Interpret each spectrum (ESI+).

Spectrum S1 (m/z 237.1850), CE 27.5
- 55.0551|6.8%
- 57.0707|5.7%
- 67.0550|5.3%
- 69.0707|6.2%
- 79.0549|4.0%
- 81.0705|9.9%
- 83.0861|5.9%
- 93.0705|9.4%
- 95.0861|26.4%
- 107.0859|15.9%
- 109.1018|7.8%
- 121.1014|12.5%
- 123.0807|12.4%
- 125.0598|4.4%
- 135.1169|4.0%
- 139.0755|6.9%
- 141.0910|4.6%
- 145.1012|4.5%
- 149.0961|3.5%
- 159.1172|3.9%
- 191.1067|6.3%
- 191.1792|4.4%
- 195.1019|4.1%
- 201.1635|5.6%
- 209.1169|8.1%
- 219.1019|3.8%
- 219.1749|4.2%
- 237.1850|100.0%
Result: C15H25O2+; most likely C15H24O2 as [M+H]+. No structure assigned. Estimated probability 0.84.
Peak assignments: 237.1850 = precursor; 219.1749 = C15H23O+; 201.1635 = C15H21+; 191.1792 = C14H23+; 159.1172 = C12H15+; 149.0961 = C10H13O+; 141.0910 = C8H13O2+; 139.0755 = C8H11O2+; 135.1169 = C10H15+; 125.0598 = C7H9O2+; 123.0807 = C8H11O+; 121.1014 = C9H13+; 109.1018 = C8H13+; 107.0859 = C8H11+; 95.0861 = C7H11+; 93.0705 = C7H9+; 83.0861 = C6H11+; 81.0705 = C6H9+; 79.0549 = C6H7+; 69.0707 = C5H9+; 67.0550 = C5H7+; 57.0707 = C4H9+; 55.0551 = C4H7+

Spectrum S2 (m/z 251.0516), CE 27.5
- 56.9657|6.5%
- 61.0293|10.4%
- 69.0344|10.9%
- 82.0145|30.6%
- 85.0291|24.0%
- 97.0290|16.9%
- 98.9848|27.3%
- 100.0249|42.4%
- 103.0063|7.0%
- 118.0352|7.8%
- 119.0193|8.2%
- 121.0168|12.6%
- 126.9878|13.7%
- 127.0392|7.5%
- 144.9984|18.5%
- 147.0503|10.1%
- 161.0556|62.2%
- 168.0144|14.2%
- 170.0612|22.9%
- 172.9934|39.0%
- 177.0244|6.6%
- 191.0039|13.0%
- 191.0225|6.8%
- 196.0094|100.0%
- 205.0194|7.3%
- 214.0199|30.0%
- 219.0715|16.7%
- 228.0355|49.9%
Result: Low-mass fragments fit 127.0392 C6H7O3+, 97.0290 C5H5O2+, 85.0291 C4H5O2+.

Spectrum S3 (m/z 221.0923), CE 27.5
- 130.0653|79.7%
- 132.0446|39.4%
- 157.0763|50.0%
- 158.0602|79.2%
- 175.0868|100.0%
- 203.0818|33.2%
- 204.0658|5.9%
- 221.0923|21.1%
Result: [M+H]+ of C11H12N2O3; best candidate, uncertain: Oxindolylalanine, NC(CC1C(=O)Nc2ccccc21)C(=O)O. Estimated probability 0.63.
Chance of each structure for C11H12N2O3 [M+H]+: Oxindolylalanine, NC(CC1C(=O)Nc2ccccc21)C(=O)O, p=0.63; O=C(O)C1CC2c3ccccc3NOC2N1, p=0.04; 2-(3-amino-2-oxo-3,4-dihydro-1H-quinolin-4-yl)acetic acid, NC1C(=O)Nc2ccccc2C1CC(=O)O, p=0.04; O=C(O)C1CC2(O)c3ccccc3NC2N1, p=0.03; other, p=0.26
Peak assignments: 221.0923 = precursor; 204.0658 = C11H10NO3+; 203.0818 = C11H11N2O2+; 175.0868 = C10H11N2O+; 158.0602 = C10H8NO+; 157.0763 = C10H9N2+; 132.0446 = C8H6NO+; 130.0653 = C9H8N+

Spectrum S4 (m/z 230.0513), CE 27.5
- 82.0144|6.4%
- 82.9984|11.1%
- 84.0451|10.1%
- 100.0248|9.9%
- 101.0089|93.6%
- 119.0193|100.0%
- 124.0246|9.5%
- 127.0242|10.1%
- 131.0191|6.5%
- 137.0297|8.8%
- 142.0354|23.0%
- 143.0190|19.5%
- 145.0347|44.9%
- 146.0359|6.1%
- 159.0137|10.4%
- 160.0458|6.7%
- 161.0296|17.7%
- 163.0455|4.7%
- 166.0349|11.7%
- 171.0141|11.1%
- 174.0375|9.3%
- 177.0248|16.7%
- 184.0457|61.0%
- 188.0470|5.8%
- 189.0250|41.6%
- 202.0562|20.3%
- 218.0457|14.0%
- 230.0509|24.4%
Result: Neutral losses: CO to 202.0562, CH2O2 to 184.0457, CH2O2 + H2O to 166.0349, C5H7NO3 to 101.0089.

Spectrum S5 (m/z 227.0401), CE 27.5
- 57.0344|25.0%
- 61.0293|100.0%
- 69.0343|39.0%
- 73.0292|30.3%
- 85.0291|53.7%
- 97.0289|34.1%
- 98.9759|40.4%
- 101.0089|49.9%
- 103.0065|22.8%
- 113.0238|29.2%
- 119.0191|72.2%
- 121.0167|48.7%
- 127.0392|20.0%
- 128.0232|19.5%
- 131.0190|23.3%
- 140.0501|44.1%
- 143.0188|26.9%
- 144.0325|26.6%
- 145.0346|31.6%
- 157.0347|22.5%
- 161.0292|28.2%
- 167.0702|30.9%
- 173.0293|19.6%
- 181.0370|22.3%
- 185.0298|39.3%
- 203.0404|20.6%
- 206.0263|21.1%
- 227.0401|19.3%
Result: Neutral losses: C2H2O to 185.0298.

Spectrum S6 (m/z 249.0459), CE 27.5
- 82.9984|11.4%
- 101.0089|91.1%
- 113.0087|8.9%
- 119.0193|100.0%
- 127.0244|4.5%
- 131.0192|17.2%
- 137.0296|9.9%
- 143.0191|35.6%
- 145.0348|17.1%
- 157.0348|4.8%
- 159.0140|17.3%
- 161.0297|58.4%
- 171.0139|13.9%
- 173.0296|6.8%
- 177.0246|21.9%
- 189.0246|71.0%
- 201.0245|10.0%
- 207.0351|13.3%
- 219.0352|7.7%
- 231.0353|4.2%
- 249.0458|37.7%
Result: Neutral losses: C2H2O to 207.0351, C2H4O2 to 189.0246.

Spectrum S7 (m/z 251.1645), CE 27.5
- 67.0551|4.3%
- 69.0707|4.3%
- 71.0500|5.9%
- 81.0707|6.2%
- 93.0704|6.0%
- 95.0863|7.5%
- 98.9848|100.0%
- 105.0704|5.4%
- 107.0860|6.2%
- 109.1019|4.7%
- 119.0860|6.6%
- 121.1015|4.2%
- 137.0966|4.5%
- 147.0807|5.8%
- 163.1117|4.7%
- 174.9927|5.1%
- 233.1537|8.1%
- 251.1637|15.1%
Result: Ion formula C15H23O3+; adduct and structure open. Much of the strong signal is not assigned to this ion.

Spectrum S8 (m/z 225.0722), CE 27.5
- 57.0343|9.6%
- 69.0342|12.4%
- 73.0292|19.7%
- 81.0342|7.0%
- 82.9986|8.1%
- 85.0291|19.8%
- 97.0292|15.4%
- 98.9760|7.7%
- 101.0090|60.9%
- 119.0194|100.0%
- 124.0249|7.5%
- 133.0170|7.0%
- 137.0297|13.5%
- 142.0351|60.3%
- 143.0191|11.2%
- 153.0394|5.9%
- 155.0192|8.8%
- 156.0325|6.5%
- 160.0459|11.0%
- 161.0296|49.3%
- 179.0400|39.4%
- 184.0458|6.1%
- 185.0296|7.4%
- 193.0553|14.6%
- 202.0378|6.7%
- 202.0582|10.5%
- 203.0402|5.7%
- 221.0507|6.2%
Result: Low-mass fragments fit 97.0292 C5H5O2+, 85.0291 C4H5O2+, 81.0342 C5H5O+, 69.0342 C4H5O+.

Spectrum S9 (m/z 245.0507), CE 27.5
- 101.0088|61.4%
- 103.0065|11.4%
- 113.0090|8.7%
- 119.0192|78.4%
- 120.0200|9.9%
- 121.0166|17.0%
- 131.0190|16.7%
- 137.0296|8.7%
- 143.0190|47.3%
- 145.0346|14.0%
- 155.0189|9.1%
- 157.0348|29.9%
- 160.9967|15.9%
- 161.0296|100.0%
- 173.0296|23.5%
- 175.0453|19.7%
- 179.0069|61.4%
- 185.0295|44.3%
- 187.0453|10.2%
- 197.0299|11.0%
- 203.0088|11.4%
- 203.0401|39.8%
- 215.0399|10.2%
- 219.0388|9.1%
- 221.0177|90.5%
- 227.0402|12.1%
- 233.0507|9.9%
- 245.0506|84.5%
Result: Neutral losses: H2O to 227.0402, CH2O to 215.0399, C2H2O to 203.0401, C2H4O2 to 185.0295.

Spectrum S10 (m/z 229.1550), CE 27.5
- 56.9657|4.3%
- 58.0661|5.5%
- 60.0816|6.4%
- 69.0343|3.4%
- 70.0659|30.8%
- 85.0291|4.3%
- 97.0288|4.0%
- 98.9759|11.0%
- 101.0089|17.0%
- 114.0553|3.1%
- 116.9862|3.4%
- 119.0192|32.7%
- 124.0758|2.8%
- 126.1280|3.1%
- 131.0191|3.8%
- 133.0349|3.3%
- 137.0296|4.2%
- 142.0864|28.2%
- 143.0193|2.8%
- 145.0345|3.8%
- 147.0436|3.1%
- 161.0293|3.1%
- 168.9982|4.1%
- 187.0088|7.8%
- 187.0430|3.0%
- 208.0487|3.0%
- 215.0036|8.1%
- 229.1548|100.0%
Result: Ion formula probably C11H21N2O3+. This spectrum alone may not be enough to confirm it.

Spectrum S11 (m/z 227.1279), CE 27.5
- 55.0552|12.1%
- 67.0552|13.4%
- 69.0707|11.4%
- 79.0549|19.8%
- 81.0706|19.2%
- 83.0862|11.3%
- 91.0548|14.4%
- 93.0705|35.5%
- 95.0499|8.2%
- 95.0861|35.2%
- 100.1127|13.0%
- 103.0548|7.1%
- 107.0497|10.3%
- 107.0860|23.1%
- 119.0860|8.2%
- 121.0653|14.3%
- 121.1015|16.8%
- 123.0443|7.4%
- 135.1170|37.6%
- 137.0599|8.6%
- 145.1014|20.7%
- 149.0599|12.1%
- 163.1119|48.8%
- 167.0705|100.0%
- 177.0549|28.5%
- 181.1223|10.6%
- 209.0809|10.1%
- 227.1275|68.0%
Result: C12H19O4+; most likely C12H18O4 as [M+H]+. No structure assigned. Estimated probability 0.86.
Peak assignments: 227.1275 = precursor; 181.1223 = C11H17O2+; 167.0705 = C9H11O3+; 163.1119 = C11H15O+; 149.0599 = C9H9O2+; 145.1014 = C11H13+; 137.0599 = C8H9O2+; 135.1170 = C10H15+; 123.0443 = C7H7O2+; 121.1015 = C9H13+; 121.0653 = C8H9O+; 119.0860 = C9H11+; 107.0860 = C8H11+; 107.0497 = C7H7O+; 103.0548 = C8H7+; 95.0861 = C7H11+; 95.0499 = C6H7O+; 93.0705 = C7H9+; 91.0548 = C7H7+; 83.0862 = C6H11+; 81.0706 = C6H9+; 79.0549 = C6H7+; 69.0707 = C5H9+; 67.0552 = C5H7+; 55.0552 = C4H7+

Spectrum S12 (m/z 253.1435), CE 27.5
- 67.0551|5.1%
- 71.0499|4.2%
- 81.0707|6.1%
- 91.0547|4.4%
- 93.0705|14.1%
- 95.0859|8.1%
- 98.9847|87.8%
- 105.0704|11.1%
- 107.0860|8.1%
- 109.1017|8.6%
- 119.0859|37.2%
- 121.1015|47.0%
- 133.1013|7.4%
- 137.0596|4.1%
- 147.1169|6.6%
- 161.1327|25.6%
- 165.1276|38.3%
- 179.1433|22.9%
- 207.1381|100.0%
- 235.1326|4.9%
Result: C14H21O4+; most likely C14H20O4 as [M+H]+. No structure assigned. Estimated probability 0.84.
Peak assignments: 235.1326 = C14H19O3+; 207.1381 = C13H19O2+; 179.1433 = C12H19O+; 165.1276 = C11H17O+; 161.1327 = C12H17+; 147.1169 = C11H15+; 137.0596 = C8H9O2+; 133.1013 = C10H13+; 121.1015 = C9H13+; 119.0859 = C9H11+; 109.1017 = C8H13+; 107.0860 = C8H11+; 105.0704 = C8H9+; 95.0859 = C7H11+; 93.0705 = C7H9+; 91.0547 = C7H7+; 81.0707 = C6H9+; 71.0499 = C4H7O+; 67.0551 = C5H7+

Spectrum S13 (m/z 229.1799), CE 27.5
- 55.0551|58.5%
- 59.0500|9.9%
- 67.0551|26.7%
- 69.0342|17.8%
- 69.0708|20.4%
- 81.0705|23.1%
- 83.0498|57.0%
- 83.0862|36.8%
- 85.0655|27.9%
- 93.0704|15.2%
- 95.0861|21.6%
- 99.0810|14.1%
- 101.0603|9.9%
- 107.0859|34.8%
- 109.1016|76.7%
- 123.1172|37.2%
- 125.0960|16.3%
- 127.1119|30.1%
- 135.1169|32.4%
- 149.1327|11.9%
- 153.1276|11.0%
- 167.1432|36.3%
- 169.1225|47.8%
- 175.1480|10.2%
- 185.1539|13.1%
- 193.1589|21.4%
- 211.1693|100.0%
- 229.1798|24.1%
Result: C13H25O3+; most likely C13H24O3 as [M+H]+. No structure assigned. Estimated probability 0.86.
Peak assignments: 229.1798 = precursor; 211.1693 = C13H23O2+; 193.1589 = C13H21O+; 185.1539 = C11H21O2+; 175.1480 = C13H19+; 169.1225 = C10H17O2+; 167.1432 = C11H19O+; 153.1276 = C10H17O+; 149.1327 = C11H17+; 135.1169 = C10H15+; 127.1119 = C8H15O+; 125.0960 = C8H13O+; 123.1172 = C9H15+; 109.1016 = C8H13+; 107.0859 = C8H11+; 101.0603 = C5H9O2+; 99.0810 = C6H11O+; 95.0861 = C7H11+; 93.0704 = C7H9+; 85.0655 = C5H9O+; 83.0862 = C6H11+; 83.0498 = C5H7O+; 81.0705 = C6H9+; 69.0708 = C5H9+; 69.0342 = C4H5O+; 67.0551 = C5H7+; 59.0500 = C3H7O+; 55.0551 = C4H7+

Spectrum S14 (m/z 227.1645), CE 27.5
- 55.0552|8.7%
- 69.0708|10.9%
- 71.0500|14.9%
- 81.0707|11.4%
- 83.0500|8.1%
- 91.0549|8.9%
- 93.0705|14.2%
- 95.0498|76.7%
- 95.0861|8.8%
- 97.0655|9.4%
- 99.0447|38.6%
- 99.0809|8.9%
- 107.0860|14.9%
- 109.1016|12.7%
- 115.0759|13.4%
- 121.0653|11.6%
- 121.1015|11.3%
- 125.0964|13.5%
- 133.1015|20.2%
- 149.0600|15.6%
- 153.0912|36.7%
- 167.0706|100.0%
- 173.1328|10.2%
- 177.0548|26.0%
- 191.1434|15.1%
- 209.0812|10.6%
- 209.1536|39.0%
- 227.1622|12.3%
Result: C13H23O3+; most likely C13H22O3 as [M+H]+. No structure assigned. Estimated probability 0.89.
Peak assignments: 227.1622 = precursor; 209.1536 = C13H21O2+; 191.1434 = C13H19O+; 173.1328 = C13H17+; 153.0912 = C9H13O2+; 133.1015 = C10H13+; 125.0964 = C8H13O+; 121.1015 = C9H13+; 121.0653 = C8H9O+; 115.0759 = C6H11O2+; 109.1016 = C8H13+; 107.0860 = C8H11+; 99.0809 = C6H11O+; 99.0447 = C5H7O2+; 97.0655 = C6H9O+; 95.0861 = C7H11+; 95.0498 = C6H7O+; 93.0705 = C7H9+; 91.0549 = C7H7+; 83.0500 = C5H7O+; 81.0707 = C6H9+; 71.0500 = C4H7O+; 69.0708 = C5H9+; 55.0552 = C4H7+

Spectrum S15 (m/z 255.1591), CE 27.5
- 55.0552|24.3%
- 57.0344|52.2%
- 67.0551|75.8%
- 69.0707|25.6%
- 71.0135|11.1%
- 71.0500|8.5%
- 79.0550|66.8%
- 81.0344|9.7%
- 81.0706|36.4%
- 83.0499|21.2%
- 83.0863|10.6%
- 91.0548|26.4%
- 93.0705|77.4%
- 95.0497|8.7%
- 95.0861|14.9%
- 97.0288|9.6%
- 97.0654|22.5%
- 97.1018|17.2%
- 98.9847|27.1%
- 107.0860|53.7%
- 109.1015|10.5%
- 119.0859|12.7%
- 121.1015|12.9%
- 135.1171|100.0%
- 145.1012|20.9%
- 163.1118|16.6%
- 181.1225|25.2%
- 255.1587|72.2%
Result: C14H23O4+; most likely C14H22O4 as [M+H]+. No structure assigned. Estimated probability 0.72.
Peak assignments: 255.1587 = precursor; 181.1225 = C11H17O2+; 163.1118 = C11H15O+; 145.1012 = C11H13+; 135.1171 = C10H15+; 121.1015 = C9H13+; 119.0859 = C9H11+; 109.1015 = C8H13+; 107.0860 = C8H11+; 97.1018 = C7H13+; 97.0654 = C6H9O+; 97.0288 = C5H5O2+; 95.0861 = C7H11+; 95.0497 = C6H7O+; 93.0705 = C7H9+; 91.0548 = C7H7+; 83.0863 = C6H11+; 83.0499 = C5H7O+; 81.0706 = C6H9+; 81.0344 = C5H5O+; 79.0550 = C6H7+; 71.0500 = C4H7O+; 71.0135 = C3H3O2+; 69.0707 = C5H9+; 67.0551 = C5H7+; 57.0344 = C3H5O+; 55.0552 = C4H7+

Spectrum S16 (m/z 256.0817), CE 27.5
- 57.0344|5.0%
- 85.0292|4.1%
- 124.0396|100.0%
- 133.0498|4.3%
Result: [M]+ of C11H14NO6, probably ribosylnicotinic acid, O=C([O-])c1ccc[n+](C2OC(CO)C(O)C2O)c1. Class: Organooxygen compounds. Estimated probability 0.83.
Chance of each structure for C11H13NO6 [M]+: ribosylnicotinic acid, O=C([O-])c1ccc[n+](C2OC(CO)C(O)C2O)c1, p=0.83; other, p=0.17
Peak assignments: 133.0498 = C5H9O4+; 124.0396 = C6H6NO2+; 85.0292 = C4H5O2+; 57.0344 = C3H5O+

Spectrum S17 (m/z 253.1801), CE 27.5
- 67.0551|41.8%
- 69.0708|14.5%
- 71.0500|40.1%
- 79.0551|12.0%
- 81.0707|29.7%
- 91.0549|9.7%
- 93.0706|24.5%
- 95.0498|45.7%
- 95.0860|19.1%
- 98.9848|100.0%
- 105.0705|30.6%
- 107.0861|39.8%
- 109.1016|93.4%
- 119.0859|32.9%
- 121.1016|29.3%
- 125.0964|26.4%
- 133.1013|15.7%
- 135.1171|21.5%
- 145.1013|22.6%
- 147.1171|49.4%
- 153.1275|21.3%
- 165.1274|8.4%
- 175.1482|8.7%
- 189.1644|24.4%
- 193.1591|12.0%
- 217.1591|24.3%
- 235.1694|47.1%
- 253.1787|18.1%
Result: Ion formula C15H25O3+; adduct and structure open. Estimated probability 1.00.
Peak assignments: 253.1787 = precursor; 235.1694 = C15H23O2+; 217.1591 = C15H21O+; 193.1591 = C13H21O+; 189.1644 = C14H21+; 175.1482 = C13H19+; 165.1274 = C11H17O+; 153.1275 = C10H17O+; 147.1171 = C11H15+; 135.1171 = C10H15+; 133.1013 = C10H13+; 125.0964 = C8H13O+; 121.1016 = C9H13+; 119.0859 = C9H11+; 109.1016 = C8H13+; 107.0861 = C8H11+; 105.0705 = C8H9+; 95.0860 = C7H11+; 95.0498 = C6H7O+; 93.0706 = C7H9+; 91.0549 = C7H7+; 81.0707 = C6H9+; 79.0551 = C6H7+; 71.0500 = C4H7O+; 69.0708 = C5H9+; 67.0551 = C5H7+

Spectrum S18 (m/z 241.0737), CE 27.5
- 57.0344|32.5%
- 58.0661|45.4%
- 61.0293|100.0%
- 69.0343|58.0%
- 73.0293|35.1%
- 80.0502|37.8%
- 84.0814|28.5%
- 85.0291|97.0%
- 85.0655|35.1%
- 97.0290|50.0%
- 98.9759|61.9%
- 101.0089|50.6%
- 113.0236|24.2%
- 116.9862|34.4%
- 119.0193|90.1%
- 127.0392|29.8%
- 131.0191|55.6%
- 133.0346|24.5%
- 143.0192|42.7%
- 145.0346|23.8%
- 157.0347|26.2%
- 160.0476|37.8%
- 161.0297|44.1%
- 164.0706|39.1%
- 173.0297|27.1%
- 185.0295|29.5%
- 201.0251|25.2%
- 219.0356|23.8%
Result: Low-mass fragments fit 97.0290 C5H5O2+, 85.0655 C5H9O+, 85.0291 C4H5O2+, 84.0814 C5H10N+, 80.0502 C5H6N+.

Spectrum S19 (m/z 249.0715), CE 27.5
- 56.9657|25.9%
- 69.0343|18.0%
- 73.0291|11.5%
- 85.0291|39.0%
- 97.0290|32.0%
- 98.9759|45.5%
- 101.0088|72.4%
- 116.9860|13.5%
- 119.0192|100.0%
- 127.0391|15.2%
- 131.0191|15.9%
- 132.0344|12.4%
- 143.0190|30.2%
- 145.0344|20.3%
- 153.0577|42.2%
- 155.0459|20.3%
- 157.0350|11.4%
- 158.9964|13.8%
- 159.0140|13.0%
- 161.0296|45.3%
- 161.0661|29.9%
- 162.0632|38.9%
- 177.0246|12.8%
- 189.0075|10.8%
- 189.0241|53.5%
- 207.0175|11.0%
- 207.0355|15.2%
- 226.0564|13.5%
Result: Low-mass fragments fit 155.0459 C6H7N2O3+, 127.0391 C6H7O3+, 97.0290 C5H5O2+, 85.0291 C4H5O2+, 73.0291 C3H5O2+.

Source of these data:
Organism listed for the study: Camellia sinensis
Acquired on: Q Exactive
Data set: Reference metabolome of Camellia sinensis, several tissues, redundant spectra removed
